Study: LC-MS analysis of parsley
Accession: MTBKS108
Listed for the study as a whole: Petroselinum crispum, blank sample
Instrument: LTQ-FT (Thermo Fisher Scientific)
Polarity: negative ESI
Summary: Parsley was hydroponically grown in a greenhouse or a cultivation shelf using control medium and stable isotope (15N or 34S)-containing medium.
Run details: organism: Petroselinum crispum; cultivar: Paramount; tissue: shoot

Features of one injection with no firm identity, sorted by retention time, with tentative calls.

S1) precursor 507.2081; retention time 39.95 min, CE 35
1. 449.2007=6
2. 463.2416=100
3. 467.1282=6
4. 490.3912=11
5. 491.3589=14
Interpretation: Best ion formula, uncertain: C22H35O13-. This ion alone may not settle the call. Some main peaks are unassigned, so the spectrum may be mixed.

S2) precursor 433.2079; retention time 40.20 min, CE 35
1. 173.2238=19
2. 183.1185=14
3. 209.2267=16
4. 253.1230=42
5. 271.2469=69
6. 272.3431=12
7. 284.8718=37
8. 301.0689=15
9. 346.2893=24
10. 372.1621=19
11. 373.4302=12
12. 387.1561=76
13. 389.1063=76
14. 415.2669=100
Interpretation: Best ion formula, uncertain: C20H33O10-. A better scan would help confirm this. Some main peaks are unassigned, so the spectrum may be mixed.

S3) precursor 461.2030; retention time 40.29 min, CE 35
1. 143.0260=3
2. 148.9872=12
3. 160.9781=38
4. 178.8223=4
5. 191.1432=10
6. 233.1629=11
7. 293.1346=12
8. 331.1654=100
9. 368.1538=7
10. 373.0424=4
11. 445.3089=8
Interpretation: Best ion formula, uncertain: C21H33O11-. A better scan would help confirm this. Some main peaks are unassigned, so the spectrum may be mixed.

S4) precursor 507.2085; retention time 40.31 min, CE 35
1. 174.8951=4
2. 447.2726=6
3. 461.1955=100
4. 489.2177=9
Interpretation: Best ion formula, uncertain: C22H35O13-. This ion alone may not settle the call.

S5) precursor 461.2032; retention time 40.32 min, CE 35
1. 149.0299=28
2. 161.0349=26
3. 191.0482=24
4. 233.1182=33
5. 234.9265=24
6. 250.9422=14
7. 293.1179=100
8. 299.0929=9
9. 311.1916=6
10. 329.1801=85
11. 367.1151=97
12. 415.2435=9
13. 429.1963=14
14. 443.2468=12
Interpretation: Best ion formula, uncertain: C21H33O11-. A better scan would help confirm this. Some main peaks are unassigned, so the spectrum may be mixed.

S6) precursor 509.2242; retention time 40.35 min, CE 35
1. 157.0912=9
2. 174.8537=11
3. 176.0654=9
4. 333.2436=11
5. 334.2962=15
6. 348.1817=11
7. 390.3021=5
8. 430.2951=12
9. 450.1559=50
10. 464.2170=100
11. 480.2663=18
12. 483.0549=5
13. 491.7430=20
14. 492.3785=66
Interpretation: Best ion formula, uncertain: C22H37O13-. A better scan would help confirm this. Some main peaks are unassigned, so the spectrum may be mixed.

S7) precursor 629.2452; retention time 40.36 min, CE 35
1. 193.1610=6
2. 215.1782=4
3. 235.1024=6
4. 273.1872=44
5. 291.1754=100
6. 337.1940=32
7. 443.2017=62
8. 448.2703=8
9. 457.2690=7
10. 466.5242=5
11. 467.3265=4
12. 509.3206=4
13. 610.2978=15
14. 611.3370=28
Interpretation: Best ion formula, uncertain: C29H41O15-. A better scan would help confirm this. (p = 0.78).
Peaks:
291.1754 = C21H23O-
273.1872 = C18H25O2-

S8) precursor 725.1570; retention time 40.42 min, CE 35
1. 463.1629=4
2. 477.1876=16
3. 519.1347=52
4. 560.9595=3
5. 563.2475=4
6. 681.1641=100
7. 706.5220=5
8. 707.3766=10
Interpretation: Best ion formula, uncertain: C31H33O20-.

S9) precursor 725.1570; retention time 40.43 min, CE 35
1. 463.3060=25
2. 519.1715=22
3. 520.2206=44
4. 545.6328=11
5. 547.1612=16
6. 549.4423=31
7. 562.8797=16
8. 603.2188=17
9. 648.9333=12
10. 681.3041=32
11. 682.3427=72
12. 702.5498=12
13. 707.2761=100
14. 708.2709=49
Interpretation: Best ion formula, uncertain: C31H33O20-. A better scan would help confirm this. Some main peaks are unassigned, so the spectrum may be mixed.

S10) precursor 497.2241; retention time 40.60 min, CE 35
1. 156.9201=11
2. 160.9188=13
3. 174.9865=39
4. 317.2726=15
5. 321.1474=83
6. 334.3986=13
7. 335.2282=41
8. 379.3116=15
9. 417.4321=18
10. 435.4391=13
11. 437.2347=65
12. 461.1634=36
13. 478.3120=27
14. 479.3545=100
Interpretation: Best ion formula, uncertain: C21H37O13-. A better scan would help confirm this. Some main peaks are unassigned, so the spectrum may be mixed.

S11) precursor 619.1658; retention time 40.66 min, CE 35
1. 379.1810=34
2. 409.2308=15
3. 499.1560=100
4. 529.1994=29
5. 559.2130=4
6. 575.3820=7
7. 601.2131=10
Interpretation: Best ion formula, uncertain: C29H31O15-. This ion alone may not settle the call. Some main peaks are unassigned, so the spectrum may be mixed.

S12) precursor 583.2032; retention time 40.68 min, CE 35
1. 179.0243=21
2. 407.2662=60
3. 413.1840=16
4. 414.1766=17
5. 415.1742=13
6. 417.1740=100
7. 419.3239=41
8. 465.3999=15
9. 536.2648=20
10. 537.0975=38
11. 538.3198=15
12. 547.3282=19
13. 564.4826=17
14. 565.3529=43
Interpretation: Best ion formula, uncertain: C27H35O14-. A better scan would help confirm this. Some main peaks are unassigned, so the spectrum may be mixed.

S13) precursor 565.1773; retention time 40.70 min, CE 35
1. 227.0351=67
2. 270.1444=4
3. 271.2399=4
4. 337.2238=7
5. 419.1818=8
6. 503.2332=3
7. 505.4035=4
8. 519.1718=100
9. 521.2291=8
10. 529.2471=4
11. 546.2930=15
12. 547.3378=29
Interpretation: Best ion formula, uncertain: C23H33O16-. (p = 0.81).
Peaks:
519.1718 = C22H31O14- loss of CH2O2
227.0351 = C13H7O4-

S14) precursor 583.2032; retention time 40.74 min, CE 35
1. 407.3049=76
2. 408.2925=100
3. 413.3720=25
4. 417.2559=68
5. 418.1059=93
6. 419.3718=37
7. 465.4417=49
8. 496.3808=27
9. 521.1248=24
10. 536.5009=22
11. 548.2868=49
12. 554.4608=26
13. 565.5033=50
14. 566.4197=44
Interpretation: Best ion formula, uncertain: C27H35O14-. Some main peaks are unassigned, so the spectrum may be mixed.

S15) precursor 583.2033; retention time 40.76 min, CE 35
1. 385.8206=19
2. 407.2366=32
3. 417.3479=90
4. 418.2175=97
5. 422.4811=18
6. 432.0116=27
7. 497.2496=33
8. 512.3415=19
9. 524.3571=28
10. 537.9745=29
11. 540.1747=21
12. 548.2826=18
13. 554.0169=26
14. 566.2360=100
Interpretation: Best ion formula, uncertain: C27H35O14-. A better scan would help confirm this. Some main peaks are unassigned, so the spectrum may be mixed.

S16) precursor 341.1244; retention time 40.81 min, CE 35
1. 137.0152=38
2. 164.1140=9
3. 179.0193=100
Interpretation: The ion is C16H21O8-. A better scan would help confirm this. (p = 0.92) The spectrum may be mixed.
Peaks:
179.0193 = C5H7O7-

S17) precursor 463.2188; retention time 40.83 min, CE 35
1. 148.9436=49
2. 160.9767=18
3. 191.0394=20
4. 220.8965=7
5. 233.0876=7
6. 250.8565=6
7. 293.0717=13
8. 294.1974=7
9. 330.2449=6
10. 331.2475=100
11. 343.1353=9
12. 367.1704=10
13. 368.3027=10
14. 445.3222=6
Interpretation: Best ion formula, uncertain: C21H35O11-. A better scan would help confirm this.

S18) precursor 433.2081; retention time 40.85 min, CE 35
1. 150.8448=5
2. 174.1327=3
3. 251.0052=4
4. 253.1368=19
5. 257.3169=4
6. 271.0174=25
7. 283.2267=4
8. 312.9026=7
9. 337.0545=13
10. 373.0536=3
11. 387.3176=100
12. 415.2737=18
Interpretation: The ion is C20H33O10-. A better scan would help confirm this. Some main peaks are unassigned, so the spectrum may be mixed.

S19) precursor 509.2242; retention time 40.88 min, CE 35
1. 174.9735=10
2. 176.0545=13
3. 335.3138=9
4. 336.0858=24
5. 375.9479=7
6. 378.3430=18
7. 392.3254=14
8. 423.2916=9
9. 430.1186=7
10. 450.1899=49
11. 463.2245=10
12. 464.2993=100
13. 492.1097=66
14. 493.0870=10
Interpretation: Best ion formula, uncertain: C22H37O13-. Some main peaks are unassigned, so the spectrum may be mixed.

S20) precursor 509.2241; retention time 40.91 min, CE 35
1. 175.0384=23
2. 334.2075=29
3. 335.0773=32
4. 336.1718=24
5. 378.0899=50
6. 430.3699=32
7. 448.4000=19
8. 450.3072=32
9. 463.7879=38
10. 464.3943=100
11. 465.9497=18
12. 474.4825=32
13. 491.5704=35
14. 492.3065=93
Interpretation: Best ion formula, uncertain: C22H37O13-. This ion alone may not settle the call. Some main peaks are unassigned, so the spectrum may be mixed.

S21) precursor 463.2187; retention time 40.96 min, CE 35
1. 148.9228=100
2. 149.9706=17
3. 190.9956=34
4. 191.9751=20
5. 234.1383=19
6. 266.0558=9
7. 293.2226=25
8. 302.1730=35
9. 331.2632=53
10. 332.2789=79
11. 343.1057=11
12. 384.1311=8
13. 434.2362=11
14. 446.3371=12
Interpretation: Best ion formula, uncertain: C21H35O11-. A better scan would help confirm this. Some main peaks are unassigned, so the spectrum may be mixed.

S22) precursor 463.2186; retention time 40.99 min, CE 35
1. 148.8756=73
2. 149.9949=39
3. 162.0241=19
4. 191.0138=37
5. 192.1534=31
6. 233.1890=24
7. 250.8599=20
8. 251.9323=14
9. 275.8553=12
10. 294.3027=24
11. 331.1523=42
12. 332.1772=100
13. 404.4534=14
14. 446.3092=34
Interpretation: Best ion formula, uncertain: C21H35O11-. A better scan would help confirm this. Some main peaks are unassigned, so the spectrum may be mixed.

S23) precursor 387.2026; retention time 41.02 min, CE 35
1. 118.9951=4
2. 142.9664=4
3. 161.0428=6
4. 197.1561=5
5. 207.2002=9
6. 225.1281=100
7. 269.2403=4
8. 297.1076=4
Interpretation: Best ion formula, uncertain: C19H31O8-. This ion alone may not settle the call. (p = 0.78).
Peaks:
225.1281 = C16H17O-

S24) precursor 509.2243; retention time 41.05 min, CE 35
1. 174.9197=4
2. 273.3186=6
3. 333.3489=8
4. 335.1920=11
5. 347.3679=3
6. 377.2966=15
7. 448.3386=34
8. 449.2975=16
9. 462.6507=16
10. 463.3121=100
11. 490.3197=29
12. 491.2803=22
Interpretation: Best ion formula, uncertain: C22H37O13-. A better scan would help confirm this. Some main peaks are unassigned, so the spectrum may be mixed.

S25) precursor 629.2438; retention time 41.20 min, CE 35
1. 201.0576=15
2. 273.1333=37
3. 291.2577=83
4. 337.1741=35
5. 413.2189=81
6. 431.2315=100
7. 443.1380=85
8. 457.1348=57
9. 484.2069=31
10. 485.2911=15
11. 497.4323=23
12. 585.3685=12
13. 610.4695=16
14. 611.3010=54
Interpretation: Best ion formula, uncertain: C29H41O15-. A better scan would help confirm this.

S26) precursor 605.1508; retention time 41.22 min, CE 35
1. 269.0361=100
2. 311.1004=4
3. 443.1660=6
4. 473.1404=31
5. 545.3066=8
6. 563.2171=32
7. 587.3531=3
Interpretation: Best ion formula, uncertain: C28H29O15-. A better scan would help confirm this. Some main peaks are unassigned, so the spectrum may be mixed.

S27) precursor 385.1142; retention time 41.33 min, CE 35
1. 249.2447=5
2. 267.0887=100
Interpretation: Best ion formula, uncertain: C17H21O10-. This ion alone may not settle the call. (p = 0.63).
Peaks:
267.0887 = C13H15O6-

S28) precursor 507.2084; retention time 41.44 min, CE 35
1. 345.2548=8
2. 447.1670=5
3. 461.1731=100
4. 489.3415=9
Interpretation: Best ion formula, uncertain: C22H35O13-. A better scan would help confirm this. Some main peaks are unassigned, so the spectrum may be mixed.

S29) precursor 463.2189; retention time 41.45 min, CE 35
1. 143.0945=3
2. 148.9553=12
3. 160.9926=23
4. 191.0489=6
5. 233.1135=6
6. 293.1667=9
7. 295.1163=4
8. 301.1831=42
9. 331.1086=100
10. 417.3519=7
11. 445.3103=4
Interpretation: Best ion formula, uncertain: C21H35O11-. A better scan would help confirm this. Some main peaks are unassigned, so the spectrum may be mixed.
